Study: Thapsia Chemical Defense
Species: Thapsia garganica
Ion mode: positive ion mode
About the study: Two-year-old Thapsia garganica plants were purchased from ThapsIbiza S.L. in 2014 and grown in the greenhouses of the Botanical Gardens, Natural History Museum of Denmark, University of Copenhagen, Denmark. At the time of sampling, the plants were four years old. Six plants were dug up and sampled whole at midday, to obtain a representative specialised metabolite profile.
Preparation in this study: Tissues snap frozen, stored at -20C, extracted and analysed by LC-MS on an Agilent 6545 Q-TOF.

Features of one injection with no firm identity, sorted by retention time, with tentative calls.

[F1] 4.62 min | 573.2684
strong (>30%): 83.0485 [C5H7O+ (piece *C(=O)C(C)=CC)] 55.0535 [C4H7+] 57.0693 [C4H9+]
medium (5-30%): 237.1466 127.1122 [C8H15O+ (piece *C(=O)CCCCCCC)] 109.0998 [C8H13+] 209.0781 [C9H14NaO4+]
weak (<5%): 43.0527 473.2130 243.1590 [C13H23O4+ (piece *C(=O)C(C)(O)C(C)OC(=O)CCCCCCC)] 133.0651 [C9H9O+] 176.0473 161.0592 107.0851 99.0421 109.0636 179.0714 215.1635 291.1201 389.1878 237.1101 83.0912
Call: Likely Neohelmanthicin B, CC=C(C)C(=O)OC(c1cc(OC)c2c(c1)OCO2)C(C)OC(=O)C(C)(O)C(C)OC(=O)CCCCCCC (C29H42O10, [M+Na]+). Confidence 0.76.
Chance of each structure for C29H42O10 [M+Na]+: 0.76 Neohelmanthicin B, CC=C(C)C(=O)OC(c1cc(OC)c2c(c1)OCO2)C(C)OC(=O)C(C)(O)C(C)OC(=O)CCCCCCC; 0.24 something else

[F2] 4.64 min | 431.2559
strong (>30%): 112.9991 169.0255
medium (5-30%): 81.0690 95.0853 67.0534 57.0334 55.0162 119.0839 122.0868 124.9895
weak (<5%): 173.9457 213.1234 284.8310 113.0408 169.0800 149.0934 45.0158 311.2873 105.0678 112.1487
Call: Low-mass fragments fit 95.0853 C7H11+, 57.0334 C3H5O+.

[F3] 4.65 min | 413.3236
strong (>30%): 413.3225 [C22H46NaO5+ precursor]
medium (5-30%): 55.0539 [C4H7+] 175.1188
weak (<5%): 105.0660 173.1308 150.9464 251.0362 81.0730 386.4494
Call: Likely formula C22H46O5 ([M+Na]+, ion C22H46NaO5+). A better scan would help confirm this. Confidence 0.75.
Chance of each structure for C22H46O5 [M+Na]+: 0.35 2-[2-[2-(2-tetradecoxyethoxy)ethoxy]ethoxy]ethanol, CCCCCCCCCCCCCCOCCOCCOCCOCCO; 0.65 something else

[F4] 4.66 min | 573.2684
strong (>30%): 573.2672 [C29H42NaO10+ precursor]
medium (5-30%): 291.1236 [C16H19O5+] 237.1464 83.0491 [C5H7O+]
weak (<5%): 473.2124 283.1485 [C22H19+] 336.1747 249.1117 [C14H17O4+] 71.0853 [C5H11+] 424.3044 451.2368 55.0523 83.0836 209.0797 [C11H13O4+] 291.2057 237.2055 571.2894 372.2261 291.7462 127.1090
Call: [M+Na]+ of C29H42O10; best candidate, uncertain: Neohelmanthicin B, CC=C(C)C(=O)OC(c1cc(OC)c2c(c1)OCO2)C(C)OC(=O)C(C)(O)C(C)OC(=O)CCCCCCC. Class: Benzodioxoles. Confidence 0.69.
Chance of each structure for C29H42O10 [M+Na]+: 0.69 Neohelmanthicin B, CC=C(C)C(=O)OC(c1cc(OC)c2c(c1)OCO2)C(C)OC(=O)C(C)(O)C(C)OC(=O)CCCCCCC; 0.31 something else

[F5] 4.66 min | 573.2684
strong (>30%): 83.0486 [C5H7O+ (piece *C(=O)C(C)=CC)] 55.0536 [C4H7+]
medium (5-30%): 57.0685 [C4H9+] 127.1102 [C8H15O+ (piece *C(=O)CCCCCCC)] 243.1572 103.0541 [C8H7+] 179.0665 [C8H12NaO3+] 191.0699 [C11H11O3+] 119.0844 [C9H11+] 287.1433 [C21H19O+]
weak (<5%): 45.0321 237.1475 [C14H21O3+] 207.0631 71.0466 209.0553 83.0934 363.0796 208.1989 473.2081 102.0526 267.2853 527.3560
Call: Likely Neohelmanthicin B, CC=C(C)C(=O)OC(c1cc(OC)c2c(c1)OCO2)C(C)OC(=O)C(C)(O)C(C)OC(=O)CCCCCCC (C29H42O10, [M+Na]+). Confidence 0.74.
Chance of each structure for C29H42O10 [M+Na]+: 0.74 Neohelmanthicin B, CC=C(C)C(=O)OC(c1cc(OC)c2c(c1)OCO2)C(C)OC(=O)C(C)(O)C(C)OC(=O)CCCCCCC; 0.26 something else

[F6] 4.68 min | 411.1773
strong (>30%): 173.0202 [C8H6NaO3+] 283.1297 [C16H20NaO3+] 301.1030 [C15H18NaO5+]
medium (5-30%): 300.0965 411.1789 [C22H28NaO6+ precursor] 217.0455 [C10H10NaO4+]
weak (<5%): 257.1125 [C14H18NaO3+] 123.0408 [C5H8NaO2+] 173.0707 301.1762 245.0536 119.0821 301.0749 98.9829 284.1322 301.1946 256.1012 240.1889 175.1466 299.0932 284.2349 311.1261
Call: Likely formula C22H28O6 ([M+Na]+, ion C22H28NaO6+). Confidence 0.74.

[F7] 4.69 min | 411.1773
strong (>30%): 173.0197 [C8H6NaO3+]
medium (5-30%): 187.2230 305.2325
weak (<5%): 173.0896 300.0210 173.1032
Call: Ion formula probably C22H28NaO6+. A better scan would help confirm this. Confidence 0.69.

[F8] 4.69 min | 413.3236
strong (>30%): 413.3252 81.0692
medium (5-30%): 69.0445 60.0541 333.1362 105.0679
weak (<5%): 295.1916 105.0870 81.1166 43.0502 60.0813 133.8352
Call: Ion formula probably C22H46NaO5+. A better scan would help confirm this.
